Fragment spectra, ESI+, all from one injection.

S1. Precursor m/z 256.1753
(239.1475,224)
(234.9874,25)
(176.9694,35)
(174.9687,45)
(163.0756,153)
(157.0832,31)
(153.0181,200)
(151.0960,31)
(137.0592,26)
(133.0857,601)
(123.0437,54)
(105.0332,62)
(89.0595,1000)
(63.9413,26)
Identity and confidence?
Tentatively pentaethylene glycol, OCCOCCOCCOCCOCCO (C10H22O6, [M+NH4]+). Likely class: Organooxygen compounds. Retention time: 2.1 min.
Structure candidates for C10H22O6 [M+NH4]+, most likely first: pentaethylene glycol, OCCOCCOCCOCCOCCO (54%); something else (46%)
Peak formulas, by exact mass: 89.0595 C4H9O2+ (C6H17NO4 lost); 105.0332 C7H5O+ (C3H21NO5 lost); 123.0437 C7H7O2+ (C3H19NO4 lost); 133.0857 C6H13O3+ (C4H13NO3 lost); 239.1475 C10H23O6+ (NH3 lost)

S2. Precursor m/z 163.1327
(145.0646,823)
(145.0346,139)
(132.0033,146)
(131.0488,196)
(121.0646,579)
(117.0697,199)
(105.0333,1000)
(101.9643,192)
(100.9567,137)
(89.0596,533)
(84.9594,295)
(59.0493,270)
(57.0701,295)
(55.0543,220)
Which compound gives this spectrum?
Likely formula C8H18O3 ([M+H]+, ion C8H19O3+). Some main peaks are unassigned, so the spectrum may be mixed. Retention time: 2.1 min.

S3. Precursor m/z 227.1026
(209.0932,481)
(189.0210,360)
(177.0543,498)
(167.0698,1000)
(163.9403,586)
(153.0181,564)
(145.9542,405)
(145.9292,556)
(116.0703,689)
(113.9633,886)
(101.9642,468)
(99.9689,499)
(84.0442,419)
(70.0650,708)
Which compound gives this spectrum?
Likely formula C10H14N2O4 ([M+H]+, ion C10H15N2O4+). Some main peaks are unassigned, so the spectrum may be mixed. Retention time: 2.1 min.

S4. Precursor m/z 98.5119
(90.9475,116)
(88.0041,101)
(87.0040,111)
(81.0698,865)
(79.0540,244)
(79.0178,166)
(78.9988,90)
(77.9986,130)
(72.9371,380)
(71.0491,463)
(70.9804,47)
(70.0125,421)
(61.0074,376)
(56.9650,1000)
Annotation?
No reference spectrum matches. No formula scored well. Retention time: 2.1 min.

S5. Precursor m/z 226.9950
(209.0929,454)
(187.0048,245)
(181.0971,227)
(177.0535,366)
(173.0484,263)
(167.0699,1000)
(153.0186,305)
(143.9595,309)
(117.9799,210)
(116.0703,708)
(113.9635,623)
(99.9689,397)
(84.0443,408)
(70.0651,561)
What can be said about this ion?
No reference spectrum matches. No formula scored well. Retention time: 2.1 min.

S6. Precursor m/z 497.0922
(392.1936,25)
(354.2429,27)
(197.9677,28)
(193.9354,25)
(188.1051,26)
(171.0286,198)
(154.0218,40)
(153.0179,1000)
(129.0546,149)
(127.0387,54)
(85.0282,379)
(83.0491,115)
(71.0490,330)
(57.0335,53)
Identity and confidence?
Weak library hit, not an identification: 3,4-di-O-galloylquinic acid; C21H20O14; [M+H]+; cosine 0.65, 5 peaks. No formula scored well. Low-mass fragments fit 129.0546 C6H9O3+, 127.0387 C6H7O3+, 85.0282 C4H5O2+, 83.0491 C5H7O+, 71.0490 C4H7O+, 57.0335 C3H5O+. Retention time: 2.1 min.

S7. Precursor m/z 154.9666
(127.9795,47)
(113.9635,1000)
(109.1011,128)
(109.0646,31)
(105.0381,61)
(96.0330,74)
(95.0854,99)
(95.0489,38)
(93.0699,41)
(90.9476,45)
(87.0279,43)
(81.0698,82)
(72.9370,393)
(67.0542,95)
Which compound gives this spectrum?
Likely inorganic or metal-containing ion. Retention time: 2.1 min.

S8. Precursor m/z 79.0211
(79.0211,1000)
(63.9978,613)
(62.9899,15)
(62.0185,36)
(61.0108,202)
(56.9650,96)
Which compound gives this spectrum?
[M+H]+ of C2H6OS; probably Dimethyl sulfoxide, C[S+](C)[O-] or a near isomer. Retention time: 2.1 min.
Structure candidates for C2H6OS [M+H]+, most likely first: Dimethyl sulfoxide, C[S+](C)[O-] (38%); something else (62%)
Peak formulas, by exact mass: 61.0108 C2H5S+ (H2O lost); 79.0211 C2H7OS+ (precursor)

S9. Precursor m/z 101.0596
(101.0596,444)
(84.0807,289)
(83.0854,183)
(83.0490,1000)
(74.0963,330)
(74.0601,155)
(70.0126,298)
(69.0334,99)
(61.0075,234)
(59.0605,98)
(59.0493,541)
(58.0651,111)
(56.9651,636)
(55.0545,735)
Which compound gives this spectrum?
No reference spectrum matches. No formula scored well. Mass differences fit H2O to 83.0490, C2H2O to 59.0493, CH2O2 to 55.0545. Low-mass fragments fit 83.0490 C5H7O+, 69.0334 C4H5O+, 59.0605 C2H7N2+, 59.0493 C3H7O+, 55.0545 C4H7+. Retention time: 2.2 min.

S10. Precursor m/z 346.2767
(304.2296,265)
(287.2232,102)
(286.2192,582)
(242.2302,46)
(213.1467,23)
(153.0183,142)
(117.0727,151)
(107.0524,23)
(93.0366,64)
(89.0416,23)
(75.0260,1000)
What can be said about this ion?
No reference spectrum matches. Ranked ion formulas (unconfirmed): C19H40NO2S+, score 0.66. The first would be C19H39NO2S as [M+H]+. Under C19H40NO2S+: assigned ions: 304.2296 C16H34NO2S+, 286.2192 C16H32NOS+, 117.0727 C6H13S+, 93.0366 C3H9OS+, 75.0260 C3H7S+. Mass differences fit C3H6 to 304.2296. Retention time: 2.2 min.

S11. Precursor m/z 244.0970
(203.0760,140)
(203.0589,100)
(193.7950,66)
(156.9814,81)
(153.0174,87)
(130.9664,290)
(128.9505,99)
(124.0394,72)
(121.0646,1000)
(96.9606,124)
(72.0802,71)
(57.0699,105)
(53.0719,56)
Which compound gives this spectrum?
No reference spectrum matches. Ranked ion formulas (unconfirmed): C14H14NO3+, score 0.59. The first would be C14H13NO3 as [M+H]+. Under C14H14NO3+: peaks explained: 124.0394 C6H6NO2+, 121.0646 C8H9O+, 57.0699 C4H9+. Retention time: 2.2 min.

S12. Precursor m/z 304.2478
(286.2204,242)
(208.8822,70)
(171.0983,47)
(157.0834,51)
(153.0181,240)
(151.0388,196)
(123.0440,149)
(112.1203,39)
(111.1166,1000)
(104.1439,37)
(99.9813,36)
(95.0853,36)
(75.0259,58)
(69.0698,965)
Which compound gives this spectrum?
Tentatively 2,2,4-Trimethyl-1,3-pentadienol diisobutyrate, CC(C)C(=O)OCC(C)(C)C(OC(=O)C(C)C)C(C)C (C16H30O4, [M+NH4]+). Retention time: 2.2 min.
Structure candidates for C16H30O4 [M+NH4]+, most likely first: 2,2,4-Trimethyl-1,3-pentadienol diisobutyrate, CC(C)C(=O)OCC(C)(C)C(OC(=O)C(C)C)C(C)C (64%); something else (36%)
Peak formulas, by exact mass: 69.0698 C5H9+; 111.1166 C8H15+ (C8H19NO4 lost); 123.0440 C7H7O2+ (C9H27NO2 lost)

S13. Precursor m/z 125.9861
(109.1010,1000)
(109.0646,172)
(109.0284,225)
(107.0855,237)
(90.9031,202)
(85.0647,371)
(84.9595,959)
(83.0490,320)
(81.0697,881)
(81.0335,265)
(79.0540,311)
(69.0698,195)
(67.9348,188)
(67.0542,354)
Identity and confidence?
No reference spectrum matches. No formula scored well. Retention time: 2.2 min.

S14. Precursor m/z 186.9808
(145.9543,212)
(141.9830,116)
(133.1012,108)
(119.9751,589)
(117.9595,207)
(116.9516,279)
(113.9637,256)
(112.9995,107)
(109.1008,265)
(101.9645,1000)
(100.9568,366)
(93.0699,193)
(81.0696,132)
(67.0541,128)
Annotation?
Likely inorganic or metal-containing ion. Retention time: 2.2 min.

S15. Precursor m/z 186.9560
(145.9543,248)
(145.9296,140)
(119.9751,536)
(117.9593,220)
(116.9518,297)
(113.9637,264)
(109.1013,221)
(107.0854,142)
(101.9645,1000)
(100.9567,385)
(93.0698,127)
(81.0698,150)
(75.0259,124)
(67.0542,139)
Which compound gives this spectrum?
Likely inorganic or metal-containing ion. Retention time: 2.3 min.

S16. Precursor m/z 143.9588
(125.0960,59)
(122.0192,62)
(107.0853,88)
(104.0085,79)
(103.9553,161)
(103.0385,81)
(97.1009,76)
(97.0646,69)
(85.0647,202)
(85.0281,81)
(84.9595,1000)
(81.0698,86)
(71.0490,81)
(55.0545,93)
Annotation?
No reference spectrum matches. No formula scored well. Retention time: 2.3 min.

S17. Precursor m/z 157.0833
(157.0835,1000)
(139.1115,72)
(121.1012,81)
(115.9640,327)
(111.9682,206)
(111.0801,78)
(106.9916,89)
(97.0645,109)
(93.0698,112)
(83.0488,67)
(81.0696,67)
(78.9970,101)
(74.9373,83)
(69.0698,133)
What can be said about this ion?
Ion formula probably C6H14NaO3+. A better scan would help confirm this. Retention time: 2.3 min.

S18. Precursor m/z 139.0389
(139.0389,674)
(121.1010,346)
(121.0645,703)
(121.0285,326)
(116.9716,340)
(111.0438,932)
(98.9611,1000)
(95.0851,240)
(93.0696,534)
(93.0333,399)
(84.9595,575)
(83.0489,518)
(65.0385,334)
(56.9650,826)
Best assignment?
The ion is C7H7O3+. Some main peaks are unassigned, so the spectrum may be mixed. Retention time: 2.3 min.

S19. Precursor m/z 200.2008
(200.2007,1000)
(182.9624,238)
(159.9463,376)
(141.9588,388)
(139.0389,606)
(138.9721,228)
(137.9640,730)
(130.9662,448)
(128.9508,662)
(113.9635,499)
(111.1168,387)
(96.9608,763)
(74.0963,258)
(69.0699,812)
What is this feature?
Ion formula probably C12H26NO+. A better scan would help confirm this. Some main peaks are unassigned, so the spectrum may be mixed. Retention time: 2.3 min.

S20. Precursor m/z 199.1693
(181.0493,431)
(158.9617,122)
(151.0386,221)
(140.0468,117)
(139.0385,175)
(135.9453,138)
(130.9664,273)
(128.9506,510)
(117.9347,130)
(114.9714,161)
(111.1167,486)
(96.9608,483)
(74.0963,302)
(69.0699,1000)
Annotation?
Likely formula C12H22O2 ([M+H]+, ion C12H23O2+). Some main peaks are unassigned, so the spectrum may be mixed. Retention time: 2.3 min.

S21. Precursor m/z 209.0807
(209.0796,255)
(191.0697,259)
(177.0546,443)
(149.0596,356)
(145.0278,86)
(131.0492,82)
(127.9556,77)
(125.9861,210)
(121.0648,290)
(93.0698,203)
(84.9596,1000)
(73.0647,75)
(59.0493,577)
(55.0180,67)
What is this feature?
The ion is C11H13O4+. May be an in-source fragment. Retention time: 2.3 min.
Peak formulas, by exact mass: 55.0180 C3H3O+ (C8H10O3 lost); 59.0493 C3H7O+ (C8H6O3 lost); 73.0647 C4H9O+ (C7H4O3 lost); 93.0698 C7H9+ (C4H4O4 lost); 121.0648 C8H9O+ (C3H4O3 lost); 131.0492 C9H7O+ (C2H6O3 lost); 145.0278 C9H5O2+ (C2H8O2 lost); 149.0596 C9H9O2+ (C2H4O2 lost); 177.0546 C10H9O3+ (CH4O lost); 191.0697 C11H11O3+ (H2O lost); 209.0796 C11H13O4+ (precursor)

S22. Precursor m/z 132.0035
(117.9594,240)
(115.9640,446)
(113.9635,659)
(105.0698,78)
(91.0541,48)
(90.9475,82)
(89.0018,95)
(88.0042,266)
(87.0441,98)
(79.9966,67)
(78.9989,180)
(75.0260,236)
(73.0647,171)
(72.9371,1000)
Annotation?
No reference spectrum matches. No formula scored well. Retention time: 2.3 min.

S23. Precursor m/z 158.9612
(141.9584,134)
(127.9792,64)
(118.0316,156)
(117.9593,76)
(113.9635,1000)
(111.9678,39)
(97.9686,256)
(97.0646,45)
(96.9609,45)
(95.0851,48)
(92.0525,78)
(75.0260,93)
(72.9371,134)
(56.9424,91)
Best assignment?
Likely inorganic or metal-containing ion. Retention time: 2.3 min.

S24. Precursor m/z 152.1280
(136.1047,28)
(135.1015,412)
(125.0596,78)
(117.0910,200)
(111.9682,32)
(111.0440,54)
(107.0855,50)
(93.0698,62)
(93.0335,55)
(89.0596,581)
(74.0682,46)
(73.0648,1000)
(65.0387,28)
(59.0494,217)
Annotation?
Tentatively 2-(2-Ethoxyethoxy)ethanol, CCOCCOCCO (C6H14O3, [M+NH4]+). Likely class: Organooxygen compounds. Retention time: 2.3 min.
Structure candidates for C6H14O3 [M+NH4]+, most likely first: 2-(2-Ethoxyethoxy)ethanol, CCOCCOCCO (54%); something else (46%)
Peak formulas, by exact mass: 59.0494 C3H7O+ (C3H11NO2 lost); 73.0648 C4H9O+ (C2H9NO2 lost); 89.0596 C4H9O2+ (C2H9NO lost); 117.0910 C6H13O2+ (H2O + NH3 lost); 135.1015 C6H15O3+ (NH3 lost)

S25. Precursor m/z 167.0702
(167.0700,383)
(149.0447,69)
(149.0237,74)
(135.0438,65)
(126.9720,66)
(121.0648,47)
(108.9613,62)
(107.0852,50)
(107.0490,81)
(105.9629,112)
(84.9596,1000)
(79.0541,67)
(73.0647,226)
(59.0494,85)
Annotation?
Likely formula C9H10O3 ([M+H]+, ion C9H11O3+). Some main peaks are unassigned, so the spectrum may be mixed. Retention time: 2.3 min.

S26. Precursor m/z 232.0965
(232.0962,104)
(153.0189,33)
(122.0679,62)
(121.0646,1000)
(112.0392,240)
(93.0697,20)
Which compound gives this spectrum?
Likely formula C13H13NO3 ([M+H]+, ion C13H14NO3+). A better scan would help confirm this. Retention time: 2.3 min.
Peak formulas, by exact mass: 112.0392 C5H6NO2+ (C8H8O lost); 121.0646 C8H9O+ (C5H5NO2 lost); 232.0962 C13H14NO3+ (precursor)

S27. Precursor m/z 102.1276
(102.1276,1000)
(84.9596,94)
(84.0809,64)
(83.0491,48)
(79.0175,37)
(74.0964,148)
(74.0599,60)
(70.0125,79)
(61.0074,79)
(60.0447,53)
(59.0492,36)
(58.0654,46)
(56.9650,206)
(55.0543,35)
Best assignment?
The ion is C6H16N+. Retention time: 2.3 min.

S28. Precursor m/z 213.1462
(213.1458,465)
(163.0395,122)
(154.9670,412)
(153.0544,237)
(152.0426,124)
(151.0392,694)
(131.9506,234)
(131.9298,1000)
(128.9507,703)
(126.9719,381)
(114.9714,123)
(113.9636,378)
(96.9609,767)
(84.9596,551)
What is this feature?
Ion formula probably C10H22NaO3+. Another ion of the same compound would help confirm this. Some main peaks are unassigned, so the spectrum may be mixed. Retention time: 2.3 min.

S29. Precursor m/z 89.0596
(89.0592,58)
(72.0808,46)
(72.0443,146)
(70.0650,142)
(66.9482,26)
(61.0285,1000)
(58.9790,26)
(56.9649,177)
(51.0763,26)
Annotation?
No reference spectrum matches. No formula scored well. Mass differences fit C2H4 to 61.0285. Low-mass fragments fit 61.0285 C2H5O2+. Retention time: 2.3 min.

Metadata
The study covers: Aspergillaceae sp., Meruliaceae sp.
MS platform: Q Exactive Plus
Run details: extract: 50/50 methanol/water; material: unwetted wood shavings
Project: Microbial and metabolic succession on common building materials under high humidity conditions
Tags: metabolomics, built environment, wood
Repository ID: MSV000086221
